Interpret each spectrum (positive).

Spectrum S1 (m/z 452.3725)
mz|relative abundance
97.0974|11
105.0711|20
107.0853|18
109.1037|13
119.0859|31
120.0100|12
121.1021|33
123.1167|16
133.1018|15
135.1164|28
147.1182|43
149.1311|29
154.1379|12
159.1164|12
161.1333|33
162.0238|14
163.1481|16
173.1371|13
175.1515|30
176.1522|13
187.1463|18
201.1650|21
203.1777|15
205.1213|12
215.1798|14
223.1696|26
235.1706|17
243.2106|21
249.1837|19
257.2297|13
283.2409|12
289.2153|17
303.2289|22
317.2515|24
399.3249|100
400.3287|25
[M+NH4]+ of C27H46O4; a weak lead is 3beta,7beta-Dihydroxy-5beta-cholestan-26-oic acid, CC(CCCC(C)C1CCC2C3C(O)CC4CC(O)CCC4(C)C3CCC12C)C(=O)O or something close to it. Class: Steroids and steroid derivatives. (p = 0.51). It comes off at 248 s.
Ranked candidates for C27H46O4 [M+NH4]+: 3beta,7beta-Dihydroxy-5beta-cholestan-26-oic acid, CC(CCCC(C)C1CCC2C3C(O)CC4CC(O)CCC4(C)C3CCC12C)C(=O)O (25%); 3beta,12alpha-Dihydroxy-5beta-cholestan-26-oic acid, CC(CCCC(C)C1CCC2C3CCC4CC(O)CCC4(C)C3CC(O)C12C)C(=O)O (8%); CCCC1(O)CC2CC(O)CCC2(C)C2CCC3(C)C(C(C)CCC(=O)O)CCC3C21 (5%); CCC1C(O)C2C(CCC3(C)C(C(C)CCC(=O)O)CCC23C)C2(C)CCC(O)CC12 (4%); something else (58%)
Peak assignments: 105.0711 C8H9+; 107.0853 C8H11+; 119.0859 C9H11+; 121.1021 C9H13+; 123.1167 C9H15+; 133.1018 C10H13+; 135.1164 C10H15+; 147.1182 C11H15+; 159.1164 C12H15+; 161.1333 C12H17+; 163.1481 C12H19+; 201.1650 C15H21+; 205.1213 C13H17O2+; 215.1798 C16H23+; 223.1696 C14H23O2+; 235.1706 C15H23O2+; 243.2106 C18H27+; 249.1837 C16H25O2+; 399.3249 C27H43O2+

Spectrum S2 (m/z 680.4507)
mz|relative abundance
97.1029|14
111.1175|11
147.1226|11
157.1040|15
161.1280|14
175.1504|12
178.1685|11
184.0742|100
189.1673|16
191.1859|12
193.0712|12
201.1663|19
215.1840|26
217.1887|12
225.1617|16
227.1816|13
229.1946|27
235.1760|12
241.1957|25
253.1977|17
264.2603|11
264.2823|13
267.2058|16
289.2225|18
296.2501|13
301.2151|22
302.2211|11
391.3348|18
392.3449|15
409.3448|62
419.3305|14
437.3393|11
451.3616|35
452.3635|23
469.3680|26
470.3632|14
Fragments with one fitting formula: 111.1175 C8H15+. It comes off at 391 s.

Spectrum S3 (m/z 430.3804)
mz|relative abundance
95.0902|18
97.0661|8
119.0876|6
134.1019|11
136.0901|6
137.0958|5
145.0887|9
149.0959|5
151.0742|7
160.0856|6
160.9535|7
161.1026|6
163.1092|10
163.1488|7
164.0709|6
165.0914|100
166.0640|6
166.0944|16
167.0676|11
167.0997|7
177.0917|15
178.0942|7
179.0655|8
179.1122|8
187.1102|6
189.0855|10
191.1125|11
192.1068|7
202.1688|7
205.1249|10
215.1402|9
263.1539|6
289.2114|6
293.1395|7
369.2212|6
Fragments with one fitting formula: 163.1488 C12H19+, 97.0661 C6H9O+. It comes off at 393 s.

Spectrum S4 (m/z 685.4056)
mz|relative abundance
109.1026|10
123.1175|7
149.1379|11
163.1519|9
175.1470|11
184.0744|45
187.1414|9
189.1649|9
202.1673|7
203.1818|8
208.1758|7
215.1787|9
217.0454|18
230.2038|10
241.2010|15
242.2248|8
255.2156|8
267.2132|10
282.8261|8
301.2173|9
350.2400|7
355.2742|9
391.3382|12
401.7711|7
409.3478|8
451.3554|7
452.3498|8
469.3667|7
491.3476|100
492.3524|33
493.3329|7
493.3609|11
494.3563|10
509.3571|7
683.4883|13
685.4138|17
Fragments with one fitting formula: 123.1175 C9H15+, 109.1026 C8H13+. It comes off at 375 s.

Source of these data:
Organism or sample type: Mus musculus
Acquired on: impact
Sample: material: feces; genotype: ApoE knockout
Dataset: ApoE-Knockout Mice Hypoxia Antibiotics
MassIVE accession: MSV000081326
